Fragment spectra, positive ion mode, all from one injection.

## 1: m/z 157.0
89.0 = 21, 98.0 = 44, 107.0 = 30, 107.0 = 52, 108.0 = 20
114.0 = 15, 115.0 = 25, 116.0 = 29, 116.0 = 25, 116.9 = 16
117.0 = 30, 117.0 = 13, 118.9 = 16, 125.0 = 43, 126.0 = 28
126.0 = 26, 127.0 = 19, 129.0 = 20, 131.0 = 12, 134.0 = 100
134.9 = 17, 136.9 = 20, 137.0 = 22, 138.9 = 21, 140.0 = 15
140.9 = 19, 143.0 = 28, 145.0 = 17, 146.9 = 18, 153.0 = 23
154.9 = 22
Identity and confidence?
Likely inorganic or metal-containing ion. Retention 264 s.

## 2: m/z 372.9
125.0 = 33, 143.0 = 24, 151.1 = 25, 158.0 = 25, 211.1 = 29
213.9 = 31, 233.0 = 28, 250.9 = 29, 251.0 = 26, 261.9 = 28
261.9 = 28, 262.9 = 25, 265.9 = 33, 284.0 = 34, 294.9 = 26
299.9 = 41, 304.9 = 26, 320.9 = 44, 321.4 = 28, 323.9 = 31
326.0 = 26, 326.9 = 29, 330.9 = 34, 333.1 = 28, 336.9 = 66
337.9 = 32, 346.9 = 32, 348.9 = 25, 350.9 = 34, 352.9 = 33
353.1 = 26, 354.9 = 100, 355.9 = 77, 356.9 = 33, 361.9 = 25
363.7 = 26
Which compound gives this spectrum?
Likely inorganic or metal-containing ion. Retention 292 s.

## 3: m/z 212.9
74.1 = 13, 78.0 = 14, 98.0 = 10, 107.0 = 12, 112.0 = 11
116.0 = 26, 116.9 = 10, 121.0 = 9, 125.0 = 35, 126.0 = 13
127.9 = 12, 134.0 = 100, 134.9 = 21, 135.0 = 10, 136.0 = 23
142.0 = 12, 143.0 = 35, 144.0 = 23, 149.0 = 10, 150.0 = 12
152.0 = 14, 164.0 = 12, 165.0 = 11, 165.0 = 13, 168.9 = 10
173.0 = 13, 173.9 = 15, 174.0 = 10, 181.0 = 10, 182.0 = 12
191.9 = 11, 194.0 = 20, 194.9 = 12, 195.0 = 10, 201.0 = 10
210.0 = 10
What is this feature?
Likely inorganic or metal-containing ion. Retention 347 s.

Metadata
Instrument: maXis
Study design: Mass spectrometry of mouse samples from a maternal immune stimulation model of autism. Samples cover feces, intestine, cecum, brain and serum, plus plant feed and control runs.
Dose: 8 mg per 100 uL
Material: plant feed
Run type: medium control
Dataset: Autism MIA mouse model 20140808
